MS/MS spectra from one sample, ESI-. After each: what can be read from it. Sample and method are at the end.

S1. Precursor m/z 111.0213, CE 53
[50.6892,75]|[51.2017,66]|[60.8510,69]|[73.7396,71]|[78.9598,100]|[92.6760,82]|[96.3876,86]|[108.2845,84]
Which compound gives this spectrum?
Reads as inorganic or metal-containing ion. A better scan would help confirm this. Estimated probability 0.78. Eluted at 1117 s.

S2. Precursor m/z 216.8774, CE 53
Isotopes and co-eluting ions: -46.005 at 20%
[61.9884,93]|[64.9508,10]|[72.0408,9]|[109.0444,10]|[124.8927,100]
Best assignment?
Reads as inorganic or metal-containing ion. A better scan would help confirm this. Estimated probability 0.78. Eluted at 1123 s.

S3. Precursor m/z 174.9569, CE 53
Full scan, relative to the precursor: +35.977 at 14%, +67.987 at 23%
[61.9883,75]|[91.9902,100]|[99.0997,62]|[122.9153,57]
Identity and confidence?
Reads as inorganic or metal-containing ion. A better scan would help confirm this. Estimated probability 0.78. Eluted at 1123 s.

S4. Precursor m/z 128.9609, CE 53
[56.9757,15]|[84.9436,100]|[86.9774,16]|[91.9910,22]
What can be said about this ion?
Reads as inorganic or metal-containing ion. Estimated probability 0.80. The spectrum may be mixed. Eluted at 1123 s.

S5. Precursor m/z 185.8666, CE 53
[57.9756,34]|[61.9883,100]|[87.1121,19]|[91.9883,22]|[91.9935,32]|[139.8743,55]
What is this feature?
Reads as inorganic or metal-containing ion. A better scan would help confirm this. Estimated probability 0.78. Eluted at 1124 s.

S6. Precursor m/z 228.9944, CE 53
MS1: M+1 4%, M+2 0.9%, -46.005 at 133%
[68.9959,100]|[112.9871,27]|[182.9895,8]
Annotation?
Best ion formula, uncertain: C4H3F6O4-. Estimated probability 0.84. Eluted at 1126 s.
Peak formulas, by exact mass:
  68.9959 = CF3-
  182.9895 = C3HF6O2-

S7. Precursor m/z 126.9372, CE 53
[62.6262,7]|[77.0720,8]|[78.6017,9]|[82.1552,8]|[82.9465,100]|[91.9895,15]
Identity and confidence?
Reads as inorganic or metal-containing ion. A better scan would help confirm this. Estimated probability 0.78. Eluted at 1126 s.

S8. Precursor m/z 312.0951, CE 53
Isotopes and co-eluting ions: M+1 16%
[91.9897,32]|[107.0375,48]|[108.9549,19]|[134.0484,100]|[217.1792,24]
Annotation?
Best ion formula, uncertain: C11H14N5O6-. Estimated probability 0.52. Eluted at 1126 s.
Possible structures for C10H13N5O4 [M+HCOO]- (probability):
  Adenosine, Nc1ncnc2c1ncn2C1OC(CO)C(O)C1O 0.30
  other 0.70
Peak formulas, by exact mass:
  107.0375 = C6H5NO-•

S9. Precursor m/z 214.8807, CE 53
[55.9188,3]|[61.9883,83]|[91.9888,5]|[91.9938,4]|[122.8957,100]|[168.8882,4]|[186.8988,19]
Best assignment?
Reads as inorganic or metal-containing ion. Estimated probability 0.80. Eluted at 1129 s.

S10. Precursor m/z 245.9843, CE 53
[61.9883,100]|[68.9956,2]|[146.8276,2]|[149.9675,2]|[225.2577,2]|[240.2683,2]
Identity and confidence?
Formula candidates: C4H9NO7PS- (58% of fragment height). Eluted at 1129 s.

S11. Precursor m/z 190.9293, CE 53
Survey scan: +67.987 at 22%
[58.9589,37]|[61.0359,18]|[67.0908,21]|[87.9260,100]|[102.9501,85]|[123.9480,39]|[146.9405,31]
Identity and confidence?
Reads as inorganic or metal-containing ion. Estimated probability 0.80. Eluted at 1133 s.

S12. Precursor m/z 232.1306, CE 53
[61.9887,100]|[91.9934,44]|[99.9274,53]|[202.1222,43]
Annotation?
Best ion formula, uncertain: C9H18N3O4-. A better scan would help confirm this. The spectrum may be mixed. Eluted at 1133 s.

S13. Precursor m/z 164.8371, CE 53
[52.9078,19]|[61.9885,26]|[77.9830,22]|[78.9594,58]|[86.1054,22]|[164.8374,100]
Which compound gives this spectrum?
Reads as inorganic or metal-containing ion. Estimated probability 0.65. Eluted at 1136 s.

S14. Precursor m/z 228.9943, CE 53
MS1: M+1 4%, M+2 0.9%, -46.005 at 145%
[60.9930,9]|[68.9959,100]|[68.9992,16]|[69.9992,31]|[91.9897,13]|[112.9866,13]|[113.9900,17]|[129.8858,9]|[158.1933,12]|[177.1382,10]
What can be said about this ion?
Best ion formula, uncertain: C4H3F6O4-. A better scan would help confirm this. Estimated probability 0.83. Eluted at 1139 s.
Peak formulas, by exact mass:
  60.9930 = CHO3-
  68.9959 = CF3-
  112.9866 = C2F3O2-

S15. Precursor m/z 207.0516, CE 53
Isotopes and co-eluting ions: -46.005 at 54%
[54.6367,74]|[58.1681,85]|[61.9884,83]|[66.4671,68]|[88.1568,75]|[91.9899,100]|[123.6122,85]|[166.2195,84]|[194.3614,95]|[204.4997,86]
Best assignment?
Best ion formula, uncertain: C7H11O7-. A better scan would help confirm this. Much of the strong signal is not assigned to this ion. Eluted at 1139 s.

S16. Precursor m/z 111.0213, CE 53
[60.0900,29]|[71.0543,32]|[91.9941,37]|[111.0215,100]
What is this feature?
Reads as inorganic or metal-containing ion. A better scan would help confirm this. Estimated probability 0.77. Eluted at 1143 s.

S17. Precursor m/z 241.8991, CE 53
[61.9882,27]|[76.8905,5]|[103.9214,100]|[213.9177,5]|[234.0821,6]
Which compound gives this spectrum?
Reads as inorganic or metal-containing ion. Estimated probability 0.80. Eluted at 1143 s.

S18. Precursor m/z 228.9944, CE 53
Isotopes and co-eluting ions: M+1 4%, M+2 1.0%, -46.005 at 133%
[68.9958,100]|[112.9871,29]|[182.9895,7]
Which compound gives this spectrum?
Best ion formula, uncertain: C4H3F6O4-. Estimated probability 0.84. Eluted at 1148 s.
Peak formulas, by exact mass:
  68.9958 = CF3-
  182.9895 = C3HF6O2-

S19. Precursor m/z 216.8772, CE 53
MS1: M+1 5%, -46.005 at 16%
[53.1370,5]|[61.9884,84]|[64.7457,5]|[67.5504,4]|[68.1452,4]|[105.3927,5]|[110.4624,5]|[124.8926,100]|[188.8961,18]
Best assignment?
Reads as inorganic or metal-containing ion. Estimated probability 0.80. Eluted at 1149 s.

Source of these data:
Source: Mus musculus
Acquired on: Thermo Q Exactive Orbitrap
Time: 4 h after injection
Material: duodenum intestinal content
Dose: 3 µg per mouse
Treatment: intracerebroventricular leptin
Sample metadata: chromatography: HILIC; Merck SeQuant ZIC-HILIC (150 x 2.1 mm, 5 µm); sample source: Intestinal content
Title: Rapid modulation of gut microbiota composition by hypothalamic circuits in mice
